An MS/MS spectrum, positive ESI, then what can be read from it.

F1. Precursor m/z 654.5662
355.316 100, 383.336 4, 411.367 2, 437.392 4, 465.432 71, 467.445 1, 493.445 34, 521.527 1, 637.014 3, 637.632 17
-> Composition C39H76NO6+; not identified further. This scan alone may not settle the call. Some main peaks are unassigned, so the spectrum may be mixed. It comes off at 1425 s.

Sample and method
Species: Homo sapiens
Mass spectrometer: LTQ Velos ETD
Method: LC-MS/MS lipidomics positive mode
Clinical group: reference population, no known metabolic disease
Material: blood plasma
Title: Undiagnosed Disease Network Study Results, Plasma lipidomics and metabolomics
